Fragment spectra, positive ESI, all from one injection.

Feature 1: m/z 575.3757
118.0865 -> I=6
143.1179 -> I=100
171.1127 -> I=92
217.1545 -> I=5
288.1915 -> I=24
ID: C26H51N6O8+; most likely C13H25N3O4 as [2M+H]+. No structure assigned. This ion alone may not settle the call. RT 4.0 min.

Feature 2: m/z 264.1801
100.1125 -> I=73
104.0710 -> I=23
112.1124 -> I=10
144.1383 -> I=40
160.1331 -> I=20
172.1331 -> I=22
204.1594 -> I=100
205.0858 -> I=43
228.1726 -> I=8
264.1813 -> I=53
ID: Fragments: 204.1594 C10H22NO3+, 172.1331 C9H18NO2+, 160.1331 C8H18NO2+, 144.1383 C8H18NO+, 104.0710 C4H10NO2+, 100.1125 C6H14N+. C12H26NO5+; most likely C12H25NO5 as [M+H]+. No structure assigned. Likely class: Carboxylic acids and derivatives. RT 4.0 min.
Ranked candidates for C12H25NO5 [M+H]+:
CCCCCC(NCC(O)C(O)CO)C(=O)OC (in silico): 0.16
something else: 0.84

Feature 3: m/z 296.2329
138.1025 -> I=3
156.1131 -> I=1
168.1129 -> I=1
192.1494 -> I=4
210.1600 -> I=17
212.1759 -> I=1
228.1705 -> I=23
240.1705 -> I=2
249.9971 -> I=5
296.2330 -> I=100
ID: C16H30N3O2+; most likely C16H29N3O2 as [M+H]+. No structure assigned. This scan alone may not settle the call. RT 4.0 min.

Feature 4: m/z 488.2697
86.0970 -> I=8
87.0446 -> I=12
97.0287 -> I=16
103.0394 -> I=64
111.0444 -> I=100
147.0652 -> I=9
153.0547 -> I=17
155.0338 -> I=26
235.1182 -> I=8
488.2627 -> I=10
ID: Ion formula probably C20H42NO12+. RT 4.0 min.

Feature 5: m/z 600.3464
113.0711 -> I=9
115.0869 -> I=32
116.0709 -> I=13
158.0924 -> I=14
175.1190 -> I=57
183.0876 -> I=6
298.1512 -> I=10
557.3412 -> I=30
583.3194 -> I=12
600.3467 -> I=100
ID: Tentative formulas, best first: C25H46N9O8+, score 0.35. Losses from the precursor: HNCO to 557.3412. Low-mass fragments fit 158.0924 C6H12N3O2+, 116.0709 C5H10NO2+, 115.0869 C5H11N2O+, 113.0711 C5H9N2O+. RT 4.0 min.

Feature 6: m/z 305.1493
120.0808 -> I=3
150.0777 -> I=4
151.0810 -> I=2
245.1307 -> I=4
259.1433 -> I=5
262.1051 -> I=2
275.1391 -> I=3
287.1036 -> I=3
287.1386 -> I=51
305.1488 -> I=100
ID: Main product ions: 275.1391 C15H19N2O3+, 120.0808 C8H10N+. C16H21N2O4+; most likely C16H20N2O4 as [M+H]+. No structure assigned. RT 4.0 min.

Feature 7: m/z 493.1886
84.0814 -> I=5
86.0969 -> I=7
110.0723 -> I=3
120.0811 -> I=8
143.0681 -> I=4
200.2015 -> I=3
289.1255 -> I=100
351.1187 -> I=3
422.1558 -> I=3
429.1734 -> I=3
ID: Low-mass fragments fit 120.0811 C8H10N+, 86.0969 C5H12N+. RT 4.1 min.

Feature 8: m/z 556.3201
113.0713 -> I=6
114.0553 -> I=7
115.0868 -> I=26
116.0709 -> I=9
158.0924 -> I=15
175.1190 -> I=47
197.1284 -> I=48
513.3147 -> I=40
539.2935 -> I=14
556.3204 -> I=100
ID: Ion formula probably C23H42N9O7+. RT 4.1 min.

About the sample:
Source given for the study: environmental samples
MS platform: Q Exactive
Preparation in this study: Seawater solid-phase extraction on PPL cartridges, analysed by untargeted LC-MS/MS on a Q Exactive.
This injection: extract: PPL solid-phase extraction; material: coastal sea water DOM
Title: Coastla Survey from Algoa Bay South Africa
